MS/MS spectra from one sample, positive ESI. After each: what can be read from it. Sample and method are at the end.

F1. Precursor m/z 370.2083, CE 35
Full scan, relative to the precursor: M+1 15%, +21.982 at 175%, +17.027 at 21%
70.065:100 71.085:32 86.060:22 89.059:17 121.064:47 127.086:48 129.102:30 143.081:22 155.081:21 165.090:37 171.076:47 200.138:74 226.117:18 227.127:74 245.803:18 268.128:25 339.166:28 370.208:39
Mass differences fit CH5N to 339.166. RT = 549 s

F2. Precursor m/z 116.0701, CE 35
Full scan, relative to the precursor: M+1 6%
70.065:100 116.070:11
Likely Proline, O=C(O)C1CCCN1 (C5H9NO2, [M+H]+). Class: Carboxylic acids and derivatives. A better scan would help confirm this. Estimated probability 0.75. RT = 551 s.
Assigned peaks: 116.070 C5H10NO2+ precursor; 70.065 C4H8N+ pyrrolinium (proline/pyrrolidine immonium)
Possible structures for C5H9NO2 [M+H]+ (probability): 0.75 Proline, O=C(O)C1CCCN1; 0.03 2-(prop-1-enylamino)acetic acid, CC=CNCC(=O)O; 0.22 something else

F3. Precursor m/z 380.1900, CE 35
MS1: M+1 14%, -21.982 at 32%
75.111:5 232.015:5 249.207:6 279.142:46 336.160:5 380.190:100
Not annotated. RT = 551 s

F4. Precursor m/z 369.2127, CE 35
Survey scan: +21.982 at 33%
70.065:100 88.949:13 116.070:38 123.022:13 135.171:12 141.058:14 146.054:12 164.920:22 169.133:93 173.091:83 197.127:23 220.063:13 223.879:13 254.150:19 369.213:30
[M+H]+ of C17H28N4O5; probably Pro-Val-Gly-Pro, CC(C)C(NC(=O)C1CCCN1)C(=O)NCC(=O)N1CCCC1C(=O)O or a near isomer. Class: Polypeptides. Estimated probability 0.70. RT = 552 s.
Assigned peaks: 369.213 C17H29N4O5+ precursor; 197.127 C10H17N2O2+; 173.091 C7H13N2O3+; 169.133 C9H17N2O+; 146.054 C4H8N3O3+; 116.070 C5H10NO2+; 70.065 C4H8N+
Possible structures for C17H28N4O5 [M+H]+ (probability): 0.70 Pro-Val-Gly-Pro, CC(C)C(NC(=O)C1CCCN1)C(=O)NCC(=O)N1CCCC1C(=O)O; 0.30 something else

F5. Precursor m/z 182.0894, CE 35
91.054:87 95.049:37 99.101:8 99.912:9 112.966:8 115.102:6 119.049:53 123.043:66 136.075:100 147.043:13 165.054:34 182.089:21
Composition C6H13N3NaO2+; not identified further. Another ion of the same compound would help confirm this. Some main peaks are unassigned, so the spectrum may be mixed. The spectrum may be mixed. RT = 552 s

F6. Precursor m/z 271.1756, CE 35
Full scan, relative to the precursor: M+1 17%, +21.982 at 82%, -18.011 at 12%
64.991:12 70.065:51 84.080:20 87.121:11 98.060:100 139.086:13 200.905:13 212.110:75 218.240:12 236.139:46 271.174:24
Ion C12H23N4O3+, likely [M+H]+ of C12H22N4O3; structure open. Estimated probability 0.79. RT = 552 s.
Assigned peaks: 271.174 C12H23N4O3+ precursor; 236.139 C12H18N3O2+ (H2O + NH3 lost); 139.086 C7H11N2O+; 98.060 C5H8NO+; 84.080 C5H10N+; 70.065 C4H8N+
Possible structures for C12H22N4O3 [M+H]+ (probability): 0.20 NCCCCC(NC(=O)C1CCCN1C=O)C(N)=O (in silico); 0.80 something else

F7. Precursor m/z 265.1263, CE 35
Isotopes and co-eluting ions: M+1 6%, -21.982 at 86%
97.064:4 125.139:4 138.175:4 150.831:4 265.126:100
Composition C10H18N4NaO3+; not identified further. Another ion of the same compound would help confirm this. RT = 549 s

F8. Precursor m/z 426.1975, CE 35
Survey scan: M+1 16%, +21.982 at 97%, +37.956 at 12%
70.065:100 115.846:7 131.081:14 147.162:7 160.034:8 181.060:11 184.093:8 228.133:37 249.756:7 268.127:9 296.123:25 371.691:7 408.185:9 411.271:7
No confident match or formula. RT = 550 s

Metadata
Mass spectrometer: Obitrap ID-X Tribrid
Study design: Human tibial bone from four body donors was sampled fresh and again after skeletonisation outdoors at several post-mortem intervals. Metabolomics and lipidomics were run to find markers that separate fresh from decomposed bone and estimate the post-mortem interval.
Run details: run type: pooled QC; method: HILIC, positive ESI, metabolomics; material: Bone
Study: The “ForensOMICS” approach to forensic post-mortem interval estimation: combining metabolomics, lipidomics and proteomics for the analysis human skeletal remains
